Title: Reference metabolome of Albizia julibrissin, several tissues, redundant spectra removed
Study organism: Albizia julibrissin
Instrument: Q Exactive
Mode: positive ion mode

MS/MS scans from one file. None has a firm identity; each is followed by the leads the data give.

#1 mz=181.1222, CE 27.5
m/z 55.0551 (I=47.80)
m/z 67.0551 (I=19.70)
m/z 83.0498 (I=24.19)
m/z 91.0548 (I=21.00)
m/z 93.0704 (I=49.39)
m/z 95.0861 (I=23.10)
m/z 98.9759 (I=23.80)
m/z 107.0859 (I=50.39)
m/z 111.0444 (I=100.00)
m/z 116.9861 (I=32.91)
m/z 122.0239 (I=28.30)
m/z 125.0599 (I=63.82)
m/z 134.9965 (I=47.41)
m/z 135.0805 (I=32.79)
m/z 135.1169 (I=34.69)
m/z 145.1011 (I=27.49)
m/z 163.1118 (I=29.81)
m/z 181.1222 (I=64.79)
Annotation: C11H17O2+; most likely C11H16O2 as [M+H]+. No structure assigned. Estimated probability 0.82.
Annotated peaks: m/z 181.1222 precursor | m/z 163.1118 C11H15O+ (loss of H2O) | m/z 145.1011 C11H13+ (loss of 2 H2O) | m/z 135.1169 C10H15+ (loss of CH2O2) | m/z 135.0805 C9H11O+ (loss of C2H6O) | m/z 125.0599 C7H9O2+ (loss of C4H8) | m/z 111.0444 C6H7O2+ (loss of C5H10) | m/z 107.0859 C8H11+ (loss of C3H6O2) | m/z 95.0861 C7H11+ (loss of C4H6O2) | m/z 93.0704 C7H9+ (loss of C4H8O2) | m/z 91.0548 C7H7+ (loss of C4H10O2) | m/z 83.0498 C5H7O+ (loss of C6H10O) | m/z 67.0551 C5H7+ | m/z 55.0551 C4H7+

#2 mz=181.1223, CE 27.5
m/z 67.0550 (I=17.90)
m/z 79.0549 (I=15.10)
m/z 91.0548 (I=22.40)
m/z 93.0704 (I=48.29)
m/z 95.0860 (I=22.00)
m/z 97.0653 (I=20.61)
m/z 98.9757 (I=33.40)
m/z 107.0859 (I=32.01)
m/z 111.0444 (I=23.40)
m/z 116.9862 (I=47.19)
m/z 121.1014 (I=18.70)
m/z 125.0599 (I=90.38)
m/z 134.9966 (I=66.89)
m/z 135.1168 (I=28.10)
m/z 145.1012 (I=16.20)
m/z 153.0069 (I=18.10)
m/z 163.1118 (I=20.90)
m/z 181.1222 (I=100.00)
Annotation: C11H17O2+; most likely C11H16O2 as [M+H]+. No structure assigned. Estimated probability 0.74.
Possible structures for C11H16O2 [M+H]+ (probability): Dihydroactinidiolide, CC1(C)CCCC2(C)OC(=O)C=C12 (0.09) | 4-(4-methylpent-3-enyl)-2,3-dihydropyran-6-one, CC(C)=CCCC1=CC(=O)OCC1 (0.07) | 3-hexyl-5-methylidenefuran-2-one, C=C1C=C(CCCCCC)C(=O)O1 (0.05) | other (0.79)
Annotated peaks: m/z 181.1222 precursor | m/z 163.1118 C11H15O+ (loss of H2O) | m/z 145.1012 C11H13+ (loss of 2 H2O) | m/z 135.1168 C10H15+ (loss of CH2O2) | m/z 125.0599 C7H9O2+ (loss of C4H8) | m/z 121.1014 C9H13+ (loss of C2H4O2) | m/z 111.0444 C6H7O2+ (loss of C5H10) | m/z 107.0859 C8H11+ (loss of C3H6O2) | m/z 97.0653 C6H9O+ (loss of C5H8O) | m/z 95.0860 C7H11+ (loss of C4H6O2) | m/z 93.0704 C7H9+ (loss of C4H8O2) | m/z 91.0548 C7H7+ (loss of C4H10O2) | m/z 79.0549 C6H7+ | m/z 67.0550 C5H7+

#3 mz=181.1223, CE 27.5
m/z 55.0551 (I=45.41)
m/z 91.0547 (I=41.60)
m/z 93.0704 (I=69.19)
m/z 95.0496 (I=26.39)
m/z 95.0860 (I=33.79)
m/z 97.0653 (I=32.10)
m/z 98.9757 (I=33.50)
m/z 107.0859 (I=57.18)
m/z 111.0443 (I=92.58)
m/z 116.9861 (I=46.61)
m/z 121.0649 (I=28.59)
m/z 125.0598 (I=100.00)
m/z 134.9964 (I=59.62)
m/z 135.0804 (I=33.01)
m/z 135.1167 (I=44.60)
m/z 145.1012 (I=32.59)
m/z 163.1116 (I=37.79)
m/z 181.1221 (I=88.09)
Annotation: C11H17O2+; most likely C11H16O2 as [M+H]+. No structure assigned. Estimated probability 0.74.
Possible structures for C11H16O2 [M+H]+ (probability): Dihydroactinidiolide, CC1(C)CCCC2(C)OC(=O)C=C12 (0.09) | 4-(4-methylpent-3-enyl)-2,3-dihydropyran-6-one, CC(C)=CCCC1=CC(=O)OCC1 (0.07) | 3-hexyl-5-methylidenefuran-2-one, C=C1C=C(CCCCCC)C(=O)O1 (0.05) | other (0.79)
Annotated peaks: m/z 181.1221 precursor | m/z 163.1116 C11H15O+ (loss of H2O) | m/z 145.1012 C11H13+ (loss of 2 H2O) | m/z 135.1167 C10H15+ (loss of CH2O2) | m/z 135.0804 C9H11O+ (loss of C2H6O) | m/z 125.0598 C7H9O2+ (loss of C4H8) | m/z 121.0649 C8H9O+ (loss of C3H8O) | m/z 111.0443 C6H7O2+ (loss of C5H10) | m/z 107.0859 C8H11+ (loss of C3H6O2) | m/z 97.0653 C6H9O+ (loss of C5H8O) | m/z 95.0860 C7H11+ (loss of C4H6O2) | m/z 95.0496 C6H7O+ (loss of C5H10O) | m/z 93.0704 C7H9+ (loss of C4H8O2) | m/z 91.0547 C7H7+ (loss of C4H10O2) | m/z 55.0551 C4H7+

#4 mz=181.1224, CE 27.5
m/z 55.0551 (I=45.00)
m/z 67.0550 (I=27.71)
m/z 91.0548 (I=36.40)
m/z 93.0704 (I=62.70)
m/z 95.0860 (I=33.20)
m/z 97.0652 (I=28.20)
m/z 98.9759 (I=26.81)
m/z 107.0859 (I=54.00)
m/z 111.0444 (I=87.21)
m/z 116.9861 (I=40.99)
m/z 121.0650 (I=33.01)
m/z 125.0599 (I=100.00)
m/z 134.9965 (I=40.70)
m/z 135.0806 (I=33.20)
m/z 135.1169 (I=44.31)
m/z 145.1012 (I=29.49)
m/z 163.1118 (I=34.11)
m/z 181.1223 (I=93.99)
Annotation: C11H17O2+; most likely C11H16O2 as [M+H]+. No structure assigned. Estimated probability 0.82.
Annotated peaks: m/z 181.1223 precursor | m/z 163.1118 C11H15O+ (loss of H2O) | m/z 145.1012 C11H13+ (loss of 2 H2O) | m/z 135.1169 C10H15+ (loss of CH2O2) | m/z 135.0806 C9H11O+ (loss of C2H6O) | m/z 125.0599 C7H9O2+ (loss of C4H8) | m/z 121.0650 C8H9O+ (loss of C3H8O) | m/z 111.0444 C6H7O2+ (loss of C5H10) | m/z 107.0859 C8H11+ (loss of C3H6O2) | m/z 97.0652 C6H9O+ (loss of C5H8O) | m/z 95.0860 C7H11+ (loss of C4H6O2) | m/z 93.0704 C7H9+ (loss of C4H8O2) | m/z 91.0548 C7H7+ (loss of C4H10O2) | m/z 67.0550 C5H7+ | m/z 55.0551 C4H7+

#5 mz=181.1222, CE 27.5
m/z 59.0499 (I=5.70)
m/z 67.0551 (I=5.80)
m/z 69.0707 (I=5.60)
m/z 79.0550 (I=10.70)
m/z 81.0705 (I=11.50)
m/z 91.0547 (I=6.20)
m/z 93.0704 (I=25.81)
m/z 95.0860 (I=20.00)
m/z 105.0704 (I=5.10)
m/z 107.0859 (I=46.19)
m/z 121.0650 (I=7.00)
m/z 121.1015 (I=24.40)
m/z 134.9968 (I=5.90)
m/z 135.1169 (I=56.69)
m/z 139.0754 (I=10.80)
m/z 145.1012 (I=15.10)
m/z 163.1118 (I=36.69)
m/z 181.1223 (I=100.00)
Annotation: [M+H]+ of C11H16O2, probably Dihydroactinidiolide, CC1(C)CCCC2(C)OC(=O)C=C12. Estimated probability 0.82.
Possible structures for C11H16O2 [M+H]+ (probability): Dihydroactinidiolide, CC1(C)CCCC2(C)OC(=O)C=C12 (0.82) | other (0.18)
Annotated peaks: m/z 181.1223 precursor | m/z 163.1118 C11H15O+ (loss of H2O) | m/z 145.1012 C11H13+ (loss of 2 H2O) | m/z 139.0754 C8H11O2+ (loss of C3H6) | m/z 135.1169 C10H15+ (loss of CH2O2) | m/z 121.1015 C9H13+ (loss of C2H4O2) | m/z 121.0650 C8H9O+ (loss of C3H8O) | m/z 107.0859 C8H11+ (loss of C3H6O2) | m/z 105.0704 C8H9+ (loss of C3H8O2) | m/z 95.0860 C7H11+ (loss of C4H6O2) | m/z 93.0704 C7H9+ (loss of C4H8O2) | m/z 91.0547 C7H7+ (loss of C4H10O2) | m/z 81.0705 C6H9+ | m/z 79.0550 C6H7+ | m/z 69.0707 C5H9+ | m/z 67.0551 C5H7+ | m/z 59.0499 C3H7O+

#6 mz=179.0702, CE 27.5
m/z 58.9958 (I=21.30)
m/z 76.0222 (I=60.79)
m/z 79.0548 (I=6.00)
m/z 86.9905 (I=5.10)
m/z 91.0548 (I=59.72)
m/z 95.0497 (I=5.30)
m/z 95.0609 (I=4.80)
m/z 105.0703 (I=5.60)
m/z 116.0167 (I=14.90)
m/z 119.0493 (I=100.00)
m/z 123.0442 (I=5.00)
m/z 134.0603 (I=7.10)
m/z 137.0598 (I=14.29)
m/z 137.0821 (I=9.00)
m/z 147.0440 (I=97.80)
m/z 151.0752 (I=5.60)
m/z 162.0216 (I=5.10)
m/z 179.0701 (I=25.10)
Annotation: Tentatively Methyl 4-hydroxycinnamate, COC(=O)C=Cc1ccc(O)cc1 (C10H10O3, [M+H]+). Estimated probability 0.64.
Possible structures for C10H10O3 [M+H]+ (probability): Methyl 4-hydroxycinnamate, COC(=O)C=Cc1ccc(O)cc1 (0.64) | other (0.36)
Annotated peaks: m/z 179.0701 precursor | m/z 151.0752 C9H11O2+ (loss of CO) | m/z 147.0440 C9H7O2+ (loss of CH4O) | m/z 137.0598 C8H9O2+ (loss of C2H2O) | m/z 123.0442 C7H7O2+ (loss of C3H4O) | m/z 119.0493 C8H7O+ (loss of C2H4O2) | m/z 105.0703 C8H9+ (loss of C2H2O3) | m/z 95.0497 C6H7O+ (loss of C4H4O2) | m/z 91.0548 C7H7+ (loss of C3H4O3) | m/z 79.0548 C6H7+

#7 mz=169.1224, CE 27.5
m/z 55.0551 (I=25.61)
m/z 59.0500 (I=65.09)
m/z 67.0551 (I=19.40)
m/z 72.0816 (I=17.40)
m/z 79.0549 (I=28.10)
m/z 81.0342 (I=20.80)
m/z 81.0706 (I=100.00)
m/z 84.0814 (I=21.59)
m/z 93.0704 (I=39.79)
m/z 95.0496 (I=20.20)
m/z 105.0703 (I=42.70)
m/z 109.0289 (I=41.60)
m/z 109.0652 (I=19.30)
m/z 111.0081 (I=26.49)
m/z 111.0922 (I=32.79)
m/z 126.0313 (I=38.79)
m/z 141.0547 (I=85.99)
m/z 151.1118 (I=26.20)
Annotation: Mass differences fit H2O to 151.1118. By mass alone: 151.1118 C10H15O+, 111.0922 C6H11N2+, 109.0652 C7H9O+, 95.0496 C6H7O+, 93.0704 C7H9+. Formula: undetermined. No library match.

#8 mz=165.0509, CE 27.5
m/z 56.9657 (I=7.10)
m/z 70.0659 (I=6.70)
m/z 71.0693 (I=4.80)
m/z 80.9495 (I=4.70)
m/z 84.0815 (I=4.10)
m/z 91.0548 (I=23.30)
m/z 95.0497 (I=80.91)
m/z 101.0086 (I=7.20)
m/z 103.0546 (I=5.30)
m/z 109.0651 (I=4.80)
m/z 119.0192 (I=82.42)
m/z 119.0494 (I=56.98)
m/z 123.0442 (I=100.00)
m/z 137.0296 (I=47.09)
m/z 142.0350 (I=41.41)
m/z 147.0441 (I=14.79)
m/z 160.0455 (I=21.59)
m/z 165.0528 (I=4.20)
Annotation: Likely magnesium adduct ion: MgC6H9N2O2+. Estimated probability 0.69.
